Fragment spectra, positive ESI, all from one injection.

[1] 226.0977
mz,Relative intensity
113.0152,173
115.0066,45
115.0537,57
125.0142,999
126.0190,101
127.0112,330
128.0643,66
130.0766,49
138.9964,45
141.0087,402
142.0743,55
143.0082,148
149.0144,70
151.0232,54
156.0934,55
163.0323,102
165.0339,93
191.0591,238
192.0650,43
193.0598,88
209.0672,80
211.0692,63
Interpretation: Ion formula probably C12H17ClNO+. This spectrum alone may not be enough to confirm it. Elutes at 2.3 min.
Fragment ions: 113.0152: C6H6Cl+; 115.0537: C9H7+; 125.0142: C7H6Cl+; 141.0087: C7H6ClO+ (C5H11N lost); 149.0144: C9H6Cl+ (C3H11NO lost)

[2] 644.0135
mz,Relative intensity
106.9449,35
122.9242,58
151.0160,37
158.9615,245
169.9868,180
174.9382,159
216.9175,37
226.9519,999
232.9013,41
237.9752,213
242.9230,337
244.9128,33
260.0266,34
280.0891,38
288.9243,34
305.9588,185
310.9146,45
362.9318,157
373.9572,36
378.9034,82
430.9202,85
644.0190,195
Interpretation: Likely inorganic or metal-containing ion. Elutes at 0.2 min.

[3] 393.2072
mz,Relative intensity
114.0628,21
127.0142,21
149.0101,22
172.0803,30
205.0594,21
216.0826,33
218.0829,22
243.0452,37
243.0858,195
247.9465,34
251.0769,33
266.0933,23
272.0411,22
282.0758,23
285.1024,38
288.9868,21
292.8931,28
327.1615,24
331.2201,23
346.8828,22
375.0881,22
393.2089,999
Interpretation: Ion formula probably C16H34NaO9+. Another ion of the same compound would help confirm this. Elutes at 2.8 min.

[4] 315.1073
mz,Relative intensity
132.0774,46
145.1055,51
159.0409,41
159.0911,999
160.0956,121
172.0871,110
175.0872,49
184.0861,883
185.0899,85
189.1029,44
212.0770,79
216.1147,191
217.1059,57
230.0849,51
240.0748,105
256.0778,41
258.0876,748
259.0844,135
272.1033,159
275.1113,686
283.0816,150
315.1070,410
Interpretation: Ion formula probably C15H15N4O4+. Elutes at 3.3 min.
Fragment ions: 159.0911: C10H11N2+; 172.0871: C10H10N3+; 175.0872: C10H11N2O+; 184.0861: C11H10N3+; 240.0748: C13H10N3O2+ (C2H5NO2 lost); 259.0844: C14H13NO4+•; 272.1033: C14H14N3O3+ (HNCO lost); 283.0816: C14H11N4O3+ (CH4O lost); 315.1070: precursor
Structure candidates for C15H14N4O4 [M+H]+, most likely first: COC(=O)Cn1c2nc(=O)[nH]c(=O)c-2nc2cc(C)c(C)cc21 (in silico) 0.11; Cc1cc2nc3c(=O)n(CC(=O)O)c(=O)nc-3n(C)c2cc1C 0.03; other 0.86

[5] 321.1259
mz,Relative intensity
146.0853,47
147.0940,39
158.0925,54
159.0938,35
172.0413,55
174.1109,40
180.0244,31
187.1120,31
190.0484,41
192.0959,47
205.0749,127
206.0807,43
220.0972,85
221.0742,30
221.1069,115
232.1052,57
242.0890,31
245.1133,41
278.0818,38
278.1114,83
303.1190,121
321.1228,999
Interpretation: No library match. Formula: undetermined. Elutes at 3.6 min.

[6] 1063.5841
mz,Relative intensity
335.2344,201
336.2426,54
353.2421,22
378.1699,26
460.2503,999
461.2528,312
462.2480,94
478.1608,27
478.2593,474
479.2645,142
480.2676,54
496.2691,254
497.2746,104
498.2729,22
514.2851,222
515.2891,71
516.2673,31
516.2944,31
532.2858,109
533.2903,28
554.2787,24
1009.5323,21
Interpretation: Ion C52H91N2O16S2+, likely [2M+H]+ of C26H45NO8S; structure open. Another ion of the same compound would help confirm this. Elutes at 3.5 min.

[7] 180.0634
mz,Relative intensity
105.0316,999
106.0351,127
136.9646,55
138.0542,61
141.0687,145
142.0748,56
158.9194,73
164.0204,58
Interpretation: Ion formula probably C9H10NO3+. Another ion of the same compound would help confirm this. Some main peaks are unassigned, so the spectrum may be mixed. Elutes at 2.6 min.

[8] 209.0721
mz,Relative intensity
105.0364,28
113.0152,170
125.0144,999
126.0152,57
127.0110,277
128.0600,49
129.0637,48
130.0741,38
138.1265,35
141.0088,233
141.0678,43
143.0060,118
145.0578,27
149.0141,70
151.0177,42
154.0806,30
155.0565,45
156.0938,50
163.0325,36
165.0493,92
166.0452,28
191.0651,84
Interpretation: Ion formula probably C12H14ClO+. This spectrum alone may not be enough to confirm it. Elutes at 2.4 min.
Fragment ions: 113.0152: C6H6Cl+ (C6H8O lost); 125.0144: C7H6Cl+ (C5H8O lost); 141.0088: C7H6ClO+ (C5H8 lost); 149.0141: C9H6Cl+ (C3H8O lost)
Structure candidates for C12H13ClO [M+H]+, most likely first: (2-chlorophenyl)-cyclopentylmethanone, O=C(c1ccccc1Cl)C1CCCC1 0.13; (4-chlorophenyl)-cyclopentylmethanone, O=C(c1ccc(Cl)cc1)C1CCCC1 0.05; other 0.82

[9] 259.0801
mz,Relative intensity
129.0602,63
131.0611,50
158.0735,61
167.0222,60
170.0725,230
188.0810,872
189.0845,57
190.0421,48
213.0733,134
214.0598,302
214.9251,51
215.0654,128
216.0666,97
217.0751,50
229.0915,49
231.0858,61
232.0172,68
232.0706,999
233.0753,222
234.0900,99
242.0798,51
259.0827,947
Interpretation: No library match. Formula: undetermined. Mass differences fit HCN to 232.0706, CH3NO to 214.0598. Elutes at 2.6 min.

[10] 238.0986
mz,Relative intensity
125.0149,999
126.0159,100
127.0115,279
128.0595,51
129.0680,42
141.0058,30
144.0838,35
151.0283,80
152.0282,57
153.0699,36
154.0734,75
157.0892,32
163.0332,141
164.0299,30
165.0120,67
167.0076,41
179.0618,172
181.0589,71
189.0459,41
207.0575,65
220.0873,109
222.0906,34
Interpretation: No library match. Formula candidates: C13H17ClNO+, score 0.30; C12H17NO2P+, score 0.11. Mass differences fit H2O to 220.0873. Elutes at 3.4 min.

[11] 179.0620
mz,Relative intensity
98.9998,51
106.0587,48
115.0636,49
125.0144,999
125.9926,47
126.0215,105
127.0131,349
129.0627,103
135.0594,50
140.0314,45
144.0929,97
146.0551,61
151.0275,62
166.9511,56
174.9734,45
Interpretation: Ion formula probably C11H12Cl+. May be an in-source fragment. Elutes at 2.8 min.
Fragment ions: 98.9998: C5H4Cl+ (C6H8 lost); 125.0144: C7H6Cl+ (C4H6 lost); 126.0215: C7H7Cl+•

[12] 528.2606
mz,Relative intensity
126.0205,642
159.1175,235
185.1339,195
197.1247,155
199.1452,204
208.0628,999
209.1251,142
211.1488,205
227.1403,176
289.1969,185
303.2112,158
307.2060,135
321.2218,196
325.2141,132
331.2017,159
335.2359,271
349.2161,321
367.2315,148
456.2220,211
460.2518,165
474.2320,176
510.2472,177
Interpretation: Ion formula probably C26H42NO8S+. A better scan would help confirm this. Elutes at 3.6 min.
Fragment ions: 126.0205: C2H8NO3S+; 185.1339: C11H21S+; 208.0628: C7H14NO4S+; 211.1488: C16H19+; 289.1969: C19H29S+; 307.2060: C19H31OS+; 325.2141: C22H29O2+; 335.2359: C24H31O+; 367.2315: C17H35O8+; 456.2220: C26H34NO4S+ (H8O4 lost); 474.2320: C26H36NO5S+ (3 H2O lost); 510.2472: C26H40NO7S+ (H2O lost)

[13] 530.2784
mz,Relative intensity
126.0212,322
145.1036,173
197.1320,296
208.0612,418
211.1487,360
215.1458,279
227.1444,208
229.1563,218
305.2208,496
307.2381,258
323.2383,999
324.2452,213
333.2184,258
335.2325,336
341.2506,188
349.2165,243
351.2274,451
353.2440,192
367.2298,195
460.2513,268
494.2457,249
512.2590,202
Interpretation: Ion formula probably C26H44NO8S+. A better scan would help confirm this. Elutes at 3.6 min.
Fragment ions: 126.0212: C2H8NO3S+; 145.1036: C8H17S+; 197.1320: C15H17+; 211.1487: C16H19+; 215.1458: C12H23OS+; 227.1444: C13H23OS+; 229.1563: C16H21O+; 323.2383: C20H35OS+; 333.2184: C24H29O+; 341.2506: C20H37O2S+; 353.2440: C24H33O2+

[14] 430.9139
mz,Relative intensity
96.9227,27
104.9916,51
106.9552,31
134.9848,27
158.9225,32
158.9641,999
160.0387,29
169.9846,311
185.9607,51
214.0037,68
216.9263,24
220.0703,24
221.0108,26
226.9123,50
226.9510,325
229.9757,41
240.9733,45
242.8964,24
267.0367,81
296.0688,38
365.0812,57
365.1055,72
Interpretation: Reads as salt cluster ion (C6O6F9Na4+). A better scan would help confirm this. Elutes at 0.2 min.

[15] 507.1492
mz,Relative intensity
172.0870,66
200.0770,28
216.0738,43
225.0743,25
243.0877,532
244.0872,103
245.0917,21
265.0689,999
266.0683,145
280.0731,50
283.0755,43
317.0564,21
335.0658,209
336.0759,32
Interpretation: Ion formula probably C24H20N8NaO4+. Elutes at 3.4 min.
Fragment ions: 172.0870: C10H10N3+; 216.0738: C9H11N3NaO2+; 266.0683: C16H9N3Na+

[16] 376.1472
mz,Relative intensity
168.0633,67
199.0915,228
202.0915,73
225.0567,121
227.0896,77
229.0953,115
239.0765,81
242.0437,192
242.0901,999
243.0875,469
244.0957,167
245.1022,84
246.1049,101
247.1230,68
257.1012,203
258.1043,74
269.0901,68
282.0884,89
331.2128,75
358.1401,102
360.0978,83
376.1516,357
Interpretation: Ion formula probably C18H22N3O6+. Elutes at 3.1 min.
Fragment ions: 199.0915: C5H15N2O6+; 227.0896: C11H15O5+; 229.0953: C13H13N2O2+; 242.0437: C13H8NO4+; 242.0901: C13H12N3O2+; 243.0875: C14H13NO3+•; 245.1022: C11H17O6+; 247.1230: C17H15N2+; 257.1012: C12H17O6+; 269.0901: C15H13N2O3+; 358.1401: C18H20N3O5+ (H2O lost); 376.1516: precursor
Structure candidates for C18H21N3O6 [M+H]+, most likely first: Cc1cc2cc3c(=O)[nH]c(=O)nc-3n(CC(O)C(O)C(O)CO)c2cc1C 0.48; other 0.52

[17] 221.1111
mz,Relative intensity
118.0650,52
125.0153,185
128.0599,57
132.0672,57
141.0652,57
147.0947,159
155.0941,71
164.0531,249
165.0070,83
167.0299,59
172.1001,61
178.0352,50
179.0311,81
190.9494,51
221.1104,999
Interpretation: Tentatively Xylazine, Cc1cccc(C)c1NC1=NCCCS1 or a related isomer (C12H16N2S, [M+H]+). Elutes at 3.0 min.

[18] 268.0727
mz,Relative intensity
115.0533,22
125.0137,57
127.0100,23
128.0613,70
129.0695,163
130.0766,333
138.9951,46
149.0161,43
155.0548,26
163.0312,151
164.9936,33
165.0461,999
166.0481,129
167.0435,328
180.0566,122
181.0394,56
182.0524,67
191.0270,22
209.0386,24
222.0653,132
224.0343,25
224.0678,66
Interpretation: Ion C13H15ClNO3+, likely [M+H]+ of C13H14ClNO3; structure open. Elutes at 3.7 min.
Fragment ions: 125.0137: C7H6Cl+; 129.0695: C10H9+; 130.0766: C10H10+•; 138.9951: C7H4ClO+; 163.0312: C10H8Cl+; 165.0461: C10H10Cl+; 180.0566: C10H11ClN+ (C3H4O3 lost)

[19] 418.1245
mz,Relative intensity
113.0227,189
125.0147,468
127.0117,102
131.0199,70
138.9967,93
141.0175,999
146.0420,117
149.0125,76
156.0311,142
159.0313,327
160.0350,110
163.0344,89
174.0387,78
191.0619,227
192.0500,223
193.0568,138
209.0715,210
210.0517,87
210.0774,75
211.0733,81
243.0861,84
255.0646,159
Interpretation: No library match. Formula: undetermined. By mass alone: 113.0227 C5H5O3+. Elutes at 2.9 min.

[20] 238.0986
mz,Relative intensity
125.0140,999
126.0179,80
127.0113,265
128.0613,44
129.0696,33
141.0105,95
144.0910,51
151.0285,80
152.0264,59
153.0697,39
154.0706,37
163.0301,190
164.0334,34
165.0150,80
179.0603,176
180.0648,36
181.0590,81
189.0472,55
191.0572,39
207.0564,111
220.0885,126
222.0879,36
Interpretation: [M+H]+ of C13H16ClNO; best candidate, uncertain: Ketamine, CNC1(c2ccccc2Cl)CCCCC1=O. Elutes at 2.8 min.
Fragment ions: 125.0140: C7H6Cl+; 141.0105: C7H6ClO+ (C6H11N lost); 152.0264: C8H7ClN+ (C5H10O lost); 163.0301: C10H8Cl+ (C3H9NO lost); 179.0603: C11H12Cl+ (C2H5NO lost); 189.0472: C12H10Cl+ (CH7NO lost); 207.0564: C12H12ClO+ (CH5N lost); 220.0885: C13H15ClN+ (H2O lost)
Structure candidates for C13H16ClNO [M+H]+, most likely first: Ketamine, CNC1(c2ccccc2Cl)CCCCC1=O 0.56; 1-(2-chlorophenyl)-2-methyliminocyclohexan-1-ol, CN=C1CCCCC1(O)c1ccccc1Cl 0.05; other 0.39

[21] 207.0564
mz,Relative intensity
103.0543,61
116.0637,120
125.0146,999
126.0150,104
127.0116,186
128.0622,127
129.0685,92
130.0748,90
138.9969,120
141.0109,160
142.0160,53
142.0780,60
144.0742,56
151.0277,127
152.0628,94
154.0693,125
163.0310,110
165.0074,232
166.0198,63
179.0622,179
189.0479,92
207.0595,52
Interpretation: Ion formula probably C12H12ClO+. Elutes at 2.8 min.
Fragment ions: 103.0543: C8H7+; 125.0146: C7H6Cl+ (C5H6O lost); 128.0622: C10H8+•; 129.0685: C10H9+ (C2H3ClO lost); 163.0310: C10H8Cl+ (C2H4O lost); 179.0622: C11H12Cl+ (CO lost)

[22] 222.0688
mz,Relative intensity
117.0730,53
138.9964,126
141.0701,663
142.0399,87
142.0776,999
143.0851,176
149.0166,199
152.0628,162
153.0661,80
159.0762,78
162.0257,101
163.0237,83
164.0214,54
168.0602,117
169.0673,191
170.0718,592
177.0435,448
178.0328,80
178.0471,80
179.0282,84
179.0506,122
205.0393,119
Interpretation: The ion is C12H13ClNO+. A better scan would help confirm this. Elutes at 2.2 min.

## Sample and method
Source given for the study: animalia
MS platform: maXis
Preparation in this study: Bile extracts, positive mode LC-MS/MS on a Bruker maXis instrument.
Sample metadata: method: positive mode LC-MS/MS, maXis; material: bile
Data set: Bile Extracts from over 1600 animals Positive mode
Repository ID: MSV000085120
